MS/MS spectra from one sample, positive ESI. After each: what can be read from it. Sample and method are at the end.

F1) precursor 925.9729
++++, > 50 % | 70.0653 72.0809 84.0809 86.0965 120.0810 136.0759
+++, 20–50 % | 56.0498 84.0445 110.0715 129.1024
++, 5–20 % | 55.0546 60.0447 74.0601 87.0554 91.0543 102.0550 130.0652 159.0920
Small ions: 159.0920 C10H11N2+, 136.0759 C8H10NO+, 130.0652 C9H8N+, 129.1024 C6H13N2O+, 120.0810 C8H10N+, 110.0715 C5H8N3+, 102.0550 C4H8NO2+, 91.0543 C7H7+, 87.0554 C3H7N2O+, 86.0965 C5H12N+, 84.0809 C5H10N+, 84.0445 C4H6NO+, 74.0601 C3H8NO+, 72.0809 C4H10N+, 70.0653 C4H8N+, 60.0447 C2H6NO+, 56.0498 C3H6N+, 55.0546 C4H7+. RT = 5.0 min

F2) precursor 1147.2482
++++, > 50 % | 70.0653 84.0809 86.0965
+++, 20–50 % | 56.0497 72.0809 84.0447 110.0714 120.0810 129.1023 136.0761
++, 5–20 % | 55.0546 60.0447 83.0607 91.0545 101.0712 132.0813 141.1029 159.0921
Small ions: 159.0921 C10H11N2+, 141.1029 C7H13N2O+, 136.0761 C8H10NO+, 132.0813 C9H10N+, 129.1023 C6H13N2O+, 120.0810 C8H10N+, 110.0714 C5H8N3+, 101.0712 C4H9N2O+, 91.0545 C7H7+, 86.0965 C5H12N+, 84.0809 C5H10N+, 84.0447 C4H6NO+, 83.0607 C4H7N2+, 72.0809 C4H10N+, 70.0653 C4H8N+, 60.0447 C2H6NO+, 56.0497 C3H6N+, 55.0546 C4H7+. RT = 5.0 min

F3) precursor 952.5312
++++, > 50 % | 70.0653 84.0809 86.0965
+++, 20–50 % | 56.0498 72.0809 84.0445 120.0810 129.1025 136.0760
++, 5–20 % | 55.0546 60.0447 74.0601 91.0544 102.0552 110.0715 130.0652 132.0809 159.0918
Small ions: 159.0918 C10H11N2+, 136.0760 C8H10NO+, 132.0809 C9H10N+, 130.0652 C9H8N+, 129.1025 C6H13N2O+, 120.0810 C8H10N+, 110.0715 C5H8N3+, 102.0552 C4H8NO2+, 91.0544 C7H7+, 86.0965 C5H12N+, 84.0809 C5H10N+, 84.0445 C4H6NO+, 74.0601 C3H8NO+, 72.0809 C4H10N+, 70.0653 C4H8N+, 60.0447 C2H6NO+, 56.0498 C3H6N+, 55.0546 C4H7+. RT = 5.0 min

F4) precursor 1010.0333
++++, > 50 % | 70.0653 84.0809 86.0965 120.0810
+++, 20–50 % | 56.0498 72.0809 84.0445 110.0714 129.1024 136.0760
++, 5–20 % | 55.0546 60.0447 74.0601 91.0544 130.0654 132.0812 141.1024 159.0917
Small ions: 159.0917 C10H11N2+, 141.1024 C7H13N2O+, 136.0760 C8H10NO+, 132.0812 C9H10N+, 130.0654 C9H8N+, 129.1024 C6H13N2O+, 120.0810 C8H10N+, 110.0714 C5H8N3+, 91.0544 C7H7+, 86.0965 C5H12N+, 84.0809 C5H10N+, 84.0445 C4H6NO+, 74.0601 C3H8NO+, 72.0809 C4H10N+, 70.0653 C4H8N+, 60.0447 C2H6NO+, 56.0498 C3H6N+, 55.0546 C4H7+. RT = 5.0 min

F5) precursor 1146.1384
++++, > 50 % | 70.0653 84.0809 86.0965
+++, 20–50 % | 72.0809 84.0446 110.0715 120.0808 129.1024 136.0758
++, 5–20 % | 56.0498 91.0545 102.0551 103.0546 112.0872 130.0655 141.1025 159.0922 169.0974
Small ions: 169.0974 C8H13N2O2+, 159.0922 C10H11N2+, 141.1025 C7H13N2O+, 136.0758 C8H10NO+, 130.0655 C9H8N+, 129.1024 C6H13N2O+, 120.0808 C8H10N+, 112.0872 C5H10N3+, 110.0715 C5H8N3+, 103.0546 C8H7+, 102.0551 C4H8NO2+, 91.0545 C7H7+, 86.0965 C5H12N+, 84.0809 C5H10N+, 84.0446 C4H6NO+, 72.0809 C4H10N+, 70.0653 C4H8N+, 56.0498 C3H6N+. RT = 5.0 min

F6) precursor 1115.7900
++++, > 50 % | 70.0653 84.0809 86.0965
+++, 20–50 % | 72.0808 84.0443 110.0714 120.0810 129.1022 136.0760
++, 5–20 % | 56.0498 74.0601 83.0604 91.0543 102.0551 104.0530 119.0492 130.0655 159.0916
Small ions: 159.0916 C10H11N2+, 136.0760 C8H10NO+, 130.0655 C9H8N+, 129.1022 C6H13N2O+, 120.0810 C8H10N+, 110.0714 C5H8N3+, 102.0551 C4H8NO2+, 91.0543 C7H7+, 86.0965 C5H12N+, 84.0809 C5H10N+, 84.0443 C4H6NO+, 83.0604 C4H7N2+, 74.0601 C3H8NO+, 72.0808 C4H10N+, 70.0653 C4H8N+, 56.0498 C3H6N+. RT = 5.0 min

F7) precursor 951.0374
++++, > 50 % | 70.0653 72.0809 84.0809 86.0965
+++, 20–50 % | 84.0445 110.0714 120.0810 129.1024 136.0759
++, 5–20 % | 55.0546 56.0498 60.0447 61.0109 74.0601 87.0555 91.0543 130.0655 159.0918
Small ions: 159.0918 C10H11N2+, 136.0759 C8H10NO+, 130.0655 C9H8N+, 129.1024 C6H13N2O+, 120.0810 C8H10N+, 110.0714 C5H8N3+, 91.0543 C7H7+, 87.0555 C3H7N2O+, 86.0965 C5H12N+, 84.0809 C5H10N+, 84.0445 C4H6NO+, 74.0601 C3H8NO+, 72.0809 C4H10N+, 70.0653 C4H8N+, 60.0447 C2H6NO+, 56.0498 C3H6N+, 55.0546 C4H7+. RT = 5.0 min

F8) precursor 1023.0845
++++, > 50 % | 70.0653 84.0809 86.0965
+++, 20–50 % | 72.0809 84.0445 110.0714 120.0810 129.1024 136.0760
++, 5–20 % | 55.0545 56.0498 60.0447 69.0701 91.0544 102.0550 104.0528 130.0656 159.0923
Small ions: 159.0923 C10H11N2+, 136.0760 C8H10NO+, 130.0656 C9H8N+, 129.1024 C6H13N2O+, 120.0810 C8H10N+, 110.0714 C5H8N3+, 102.0550 C4H8NO2+, 91.0544 C7H7+, 86.0965 C5H12N+, 84.0809 C5H10N+, 84.0445 C4H6NO+, 72.0809 C4H10N+, 70.0653 C4H8N+, 69.0701 C5H9+, 60.0447 C2H6NO+, 56.0498 C3H6N+, 55.0545 C4H7+. RT = 5.0 min

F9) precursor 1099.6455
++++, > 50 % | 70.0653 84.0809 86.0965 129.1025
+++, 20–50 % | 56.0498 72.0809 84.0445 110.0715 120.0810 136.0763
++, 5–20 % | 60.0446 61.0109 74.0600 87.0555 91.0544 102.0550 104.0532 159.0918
Small ions: 159.0918 C10H11N2+, 136.0763 C8H10NO+, 129.1025 C6H13N2O+, 120.0810 C8H10N+, 110.0715 C5H8N3+, 102.0550 C4H8NO2+, 91.0544 C7H7+, 87.0555 C3H7N2O+, 86.0965 C5H12N+, 84.0809 C5H10N+, 84.0445 C4H6NO+, 74.0600 C3H8NO+, 72.0809 C4H10N+, 70.0653 C4H8N+, 60.0446 C2H6NO+, 56.0498 C3H6N+. RT = 5.0 min

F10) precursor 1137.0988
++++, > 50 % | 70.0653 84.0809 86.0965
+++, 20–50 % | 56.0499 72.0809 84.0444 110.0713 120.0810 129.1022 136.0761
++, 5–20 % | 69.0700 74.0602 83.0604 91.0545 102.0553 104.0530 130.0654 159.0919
Small ions: 159.0919 C10H11N2+, 136.0761 C8H10NO+, 130.0654 C9H8N+, 120.0810 C8H10N+, 110.0713 C5H8N3+, 102.0553 C4H8NO2+, 91.0545 C7H7+, 86.0965 C5H12N+, 84.0809 C5H10N+, 84.0444 C4H6NO+, 83.0604 C4H7N2+, 74.0602 C3H8NO+, 72.0809 C4H10N+, 70.0653 C4H8N+, 69.0700 C5H9+, 56.0499 C3H6N+. RT = 5.0 min

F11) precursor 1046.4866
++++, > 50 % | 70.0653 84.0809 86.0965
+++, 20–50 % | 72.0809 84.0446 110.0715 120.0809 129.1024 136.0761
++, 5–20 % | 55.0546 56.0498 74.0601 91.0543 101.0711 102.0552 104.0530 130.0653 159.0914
Small ions: 159.0914 C10H11N2+, 136.0761 C8H10NO+, 130.0653 C9H8N+, 129.1024 C6H13N2O+, 120.0809 C8H10N+, 110.0715 C5H8N3+, 102.0552 C4H8NO2+, 101.0711 C4H9N2O+, 91.0543 C7H7+, 86.0965 C5H12N+, 84.0809 C5H10N+, 84.0446 C4H6NO+, 74.0601 C3H8NO+, 72.0809 C4H10N+, 70.0653 C4H8N+, 56.0498 C3H6N+, 55.0546 C4H7+. RT = 5.0 min

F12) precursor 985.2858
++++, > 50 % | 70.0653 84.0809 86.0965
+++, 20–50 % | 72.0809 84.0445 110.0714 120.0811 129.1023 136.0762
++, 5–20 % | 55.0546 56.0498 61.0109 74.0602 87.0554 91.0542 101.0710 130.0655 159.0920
Small ions: 159.0920 C10H11N2+, 136.0762 C8H10NO+, 130.0655 C9H8N+, 129.1023 C6H13N2O+, 120.0811 C8H10N+, 110.0714 C5H8N3+, 101.0710 C4H9N2O+, 91.0542 C7H7+, 87.0554 C3H7N2O+, 86.0965 C5H12N+, 84.0809 C5H10N+, 84.0445 C4H6NO+, 74.0602 C3H8NO+, 72.0809 C4H10N+, 70.0653 C4H8N+, 56.0498 C3H6N+, 55.0546 C4H7+. RT = 5.0 min

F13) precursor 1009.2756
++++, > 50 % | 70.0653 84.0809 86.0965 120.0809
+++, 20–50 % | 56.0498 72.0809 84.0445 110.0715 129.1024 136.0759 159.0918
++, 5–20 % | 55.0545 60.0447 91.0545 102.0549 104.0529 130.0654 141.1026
Small ions: 159.0918 C10H11N2+, 141.1026 C7H13N2O+, 136.0759 C8H10NO+, 130.0654 C9H8N+, 129.1024 C6H13N2O+, 120.0809 C8H10N+, 110.0715 C5H8N3+, 102.0549 C4H8NO2+, 91.0545 C7H7+, 86.0965 C5H12N+, 84.0809 C5H10N+, 84.0445 C4H6NO+, 72.0809 C4H10N+, 70.0653 C4H8N+, 60.0447 C2H6NO+, 56.0498 C3H6N+, 55.0545 C4H7+. RT = 5.1 min

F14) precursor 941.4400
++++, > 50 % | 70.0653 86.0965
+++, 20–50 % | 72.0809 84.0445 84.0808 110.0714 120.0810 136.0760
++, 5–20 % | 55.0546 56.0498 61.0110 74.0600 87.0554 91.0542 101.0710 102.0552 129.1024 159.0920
Small ions: 159.0920 C10H11N2+, 136.0760 C8H10NO+, 129.1024 C6H13N2O+, 120.0810 C8H10N+, 110.0714 C5H8N3+, 102.0552 C4H8NO2+, 101.0710 C4H9N2O+, 91.0542 C7H7+, 87.0554 C3H7N2O+, 86.0965 C5H12N+, 84.0808 C5H10N+, 84.0445 C4H6NO+, 74.0600 C3H8NO+, 72.0809 C4H10N+, 70.0653 C4H8N+, 56.0498 C3H6N+, 55.0546 C4H7+. RT = 5.1 min

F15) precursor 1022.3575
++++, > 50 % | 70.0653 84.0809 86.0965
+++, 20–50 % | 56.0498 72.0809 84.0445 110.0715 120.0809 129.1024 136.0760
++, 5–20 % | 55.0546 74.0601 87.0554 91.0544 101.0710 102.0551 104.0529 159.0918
Small ions: 159.0918 C10H11N2+, 136.0760 C8H10NO+, 129.1024 C6H13N2O+, 120.0809 C8H10N+, 110.0715 C5H8N3+, 102.0551 C4H8NO2+, 101.0710 C4H9N2O+, 91.0544 C7H7+, 87.0554 C3H7N2O+, 86.0965 C5H12N+, 84.0809 C5H10N+, 84.0445 C4H6NO+, 74.0601 C3H8NO+, 72.0809 C4H10N+, 70.0653 C4H8N+, 56.0498 C3H6N+, 55.0546 C4H7+. RT = 5.1 min

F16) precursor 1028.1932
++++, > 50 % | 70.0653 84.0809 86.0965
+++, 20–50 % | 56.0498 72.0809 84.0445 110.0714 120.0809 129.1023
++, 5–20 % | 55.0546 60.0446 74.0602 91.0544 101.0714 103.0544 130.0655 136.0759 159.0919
Small ions: 159.0919 C10H11N2+, 136.0759 C8H10NO+, 130.0655 C9H8N+, 129.1023 C6H13N2O+, 120.0809 C8H10N+, 110.0714 C5H8N3+, 103.0544 C8H7+, 101.0714 C4H9N2O+, 91.0544 C7H7+, 86.0965 C5H12N+, 84.0809 C5H10N+, 84.0445 C4H6NO+, 74.0602 C3H8NO+, 72.0809 C4H10N+, 70.0653 C4H8N+, 60.0446 C2H6NO+, 56.0498 C3H6N+, 55.0546 C4H7+. RT = 5.1 min

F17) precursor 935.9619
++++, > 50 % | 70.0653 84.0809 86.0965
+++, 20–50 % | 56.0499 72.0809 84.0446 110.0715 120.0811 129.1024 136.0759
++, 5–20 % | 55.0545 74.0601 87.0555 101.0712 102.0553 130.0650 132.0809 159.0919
Small ions: 159.0919 C10H11N2+, 136.0759 C8H10NO+, 132.0809 C9H10N+, 130.0650 C9H8N+, 129.1024 C6H13N2O+, 120.0811 C8H10N+, 110.0715 C5H8N3+, 102.0553 C4H8NO2+, 101.0712 C4H9N2O+, 87.0555 C3H7N2O+, 86.0965 C5H12N+, 84.0809 C5H10N+, 84.0446 C4H6NO+, 74.0601 C3H8NO+, 72.0809 C4H10N+, 70.0653 C4H8N+, 56.0499 C3H6N+, 55.0545 C4H7+. RT = 5.1 min

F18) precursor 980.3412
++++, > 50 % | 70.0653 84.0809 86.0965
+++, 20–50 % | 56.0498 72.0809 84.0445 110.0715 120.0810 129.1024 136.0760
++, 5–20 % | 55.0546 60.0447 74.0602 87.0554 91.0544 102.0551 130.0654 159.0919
Small ions: 159.0919 C10H11N2+, 136.0760 C8H10NO+, 130.0654 C9H8N+, 129.1024 C6H13N2O+, 120.0810 C8H10N+, 110.0715 C5H8N3+, 102.0551 C4H8NO2+, 91.0544 C7H7+, 87.0554 C3H7N2O+, 86.0965 C5H12N+, 84.0809 C5H10N+, 84.0445 C4H6NO+, 74.0602 C3H8NO+, 72.0809 C4H10N+, 70.0653 C4H8N+, 60.0447 C2H6NO+, 56.0498 C3H6N+, 55.0546 C4H7+. RT = 5.1 min

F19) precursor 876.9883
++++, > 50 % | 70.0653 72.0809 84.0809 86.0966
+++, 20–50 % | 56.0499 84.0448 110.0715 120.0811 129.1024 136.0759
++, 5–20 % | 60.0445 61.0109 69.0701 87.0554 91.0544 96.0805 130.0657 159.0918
Small ions: 159.0918 C10H11N2+, 136.0759 C8H10NO+, 130.0657 C9H8N+, 129.1024 C6H13N2O+, 120.0811 C8H10N+, 110.0715 C5H8N3+, 96.0805 C6H10N+, 91.0544 C7H7+, 87.0554 C3H7N2O+, 86.0966 C5H12N+, 84.0809 C5H10N+, 84.0448 C4H6NO+, 72.0809 C4H10N+, 70.0653 C4H8N+, 69.0701 C5H9+, 60.0445 C2H6NO+, 56.0499 C3H6N+. RT = 5.1 min

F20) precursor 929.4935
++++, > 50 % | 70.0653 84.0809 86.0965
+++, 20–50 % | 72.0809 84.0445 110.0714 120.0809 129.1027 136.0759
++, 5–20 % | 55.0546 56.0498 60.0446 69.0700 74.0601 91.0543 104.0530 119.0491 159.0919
Small ions: 159.0919 C10H11N2+, 136.0759 C8H10NO+, 129.1027 C6H13N2O+, 120.0809 C8H10N+, 110.0714 C5H8N3+, 91.0543 C7H7+, 86.0965 C5H12N+, 84.0809 C5H10N+, 84.0445 C4H6NO+, 74.0601 C3H8NO+, 72.0809 C4H10N+, 70.0653 C4H8N+, 69.0700 C5H9+, 60.0446 C2H6NO+, 56.0498 C3H6N+, 55.0546 C4H7+. RT = 5.1 min

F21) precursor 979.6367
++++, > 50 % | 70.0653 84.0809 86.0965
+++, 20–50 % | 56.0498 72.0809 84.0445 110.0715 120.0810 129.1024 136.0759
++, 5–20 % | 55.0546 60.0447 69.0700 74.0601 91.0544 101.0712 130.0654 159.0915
Small ions: 159.0915 C10H11N2+, 136.0759 C8H10NO+, 130.0654 C9H8N+, 129.1024 C6H13N2O+, 120.0810 C8H10N+, 110.0715 C5H8N3+, 101.0712 C4H9N2O+, 91.0544 C7H7+, 86.0965 C5H12N+, 84.0809 C5H10N+, 84.0445 C4H6NO+, 74.0601 C3H8NO+, 72.0809 C4H10N+, 70.0653 C4H8N+, 69.0700 C5H9+, 60.0447 C2H6NO+, 56.0498 C3H6N+, 55.0546 C4H7+. RT = 5.1 min

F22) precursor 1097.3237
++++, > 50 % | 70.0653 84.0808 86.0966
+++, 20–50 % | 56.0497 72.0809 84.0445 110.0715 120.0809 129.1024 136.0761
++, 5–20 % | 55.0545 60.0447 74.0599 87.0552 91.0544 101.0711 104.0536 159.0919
Small ions: 159.0919 C10H11N2+, 136.0761 C8H10NO+, 129.1024 C6H13N2O+, 120.0809 C8H10N+, 110.0715 C5H8N3+, 101.0711 C4H9N2O+, 91.0544 C7H7+, 87.0552 C3H7N2O+, 86.0966 C5H12N+, 84.0808 C5H10N+, 84.0445 C4H6NO+, 74.0599 C3H8NO+, 72.0809 C4H10N+, 70.0653 C4H8N+, 60.0447 C2H6NO+, 56.0497 C3H6N+, 55.0545 C4H7+. RT = 5.1 min

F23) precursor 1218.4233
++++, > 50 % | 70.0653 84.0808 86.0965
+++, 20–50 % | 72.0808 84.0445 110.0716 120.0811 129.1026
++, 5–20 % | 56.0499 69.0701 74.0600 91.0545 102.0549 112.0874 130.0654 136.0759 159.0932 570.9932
Small ions: 136.0759 C8H10NO+, 130.0654 C9H8N+, 129.1026 C6H13N2O+, 120.0811 C8H10N+, 102.0549 C4H8NO2+, 91.0545 C7H7+, 86.0965 C5H12N+, 84.0808 C5H10N+, 84.0445 C4H6NO+, 74.0600 C3H8NO+, 72.0808 C4H10N+, 70.0653 C4H8N+, 69.0701 C5H9+, 56.0499 C3H6N+. RT = 5.1 min

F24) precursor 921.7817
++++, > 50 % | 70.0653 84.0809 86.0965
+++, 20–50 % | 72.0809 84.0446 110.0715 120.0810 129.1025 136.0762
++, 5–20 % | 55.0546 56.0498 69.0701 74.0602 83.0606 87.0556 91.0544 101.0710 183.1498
Small ions: 136.0762 C8H10NO+, 129.1025 C6H13N2O+, 120.0810 C8H10N+, 110.0715 C5H8N3+, 101.0710 C4H9N2O+, 91.0544 C7H7+, 87.0556 C3H7N2O+, 86.0965 C5H12N+, 84.0809 C5H10N+, 84.0446 C4H6NO+, 83.0606 C4H7N2+, 74.0602 C3H8NO+, 72.0809 C4H10N+, 70.0653 C4H8N+, 69.0701 C5H9+, 56.0498 C3H6N+, 55.0546 C4H7+. RT = 5.1 min

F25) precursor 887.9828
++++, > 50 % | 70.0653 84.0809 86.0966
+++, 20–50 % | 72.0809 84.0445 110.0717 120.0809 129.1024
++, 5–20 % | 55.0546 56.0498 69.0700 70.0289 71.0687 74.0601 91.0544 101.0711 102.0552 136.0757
Small ions: 136.0757 C8H10NO+, 129.1024 C6H13N2O+, 120.0809 C8H10N+, 102.0552 C4H8NO2+, 101.0711 C4H9N2O+, 91.0544 C7H7+, 86.0966 C5H12N+, 84.0809 C5H10N+, 84.0445 C4H6NO+, 74.0601 C3H8NO+, 72.0809 C4H10N+, 70.0653 C4H8N+, 70.0289 C3H4NO+, 69.0700 C5H9+, 56.0498 C3H6N+, 55.0546 C4H7+. RT = 5.1 min

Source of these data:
Organism or sample type: Mus musculus
Instrument: Q Exactive
This injection: strain: C57BL/6J; method: Q Exactive; material: feces
Study: Hyperglycemic Gut Antibiotic Resilience
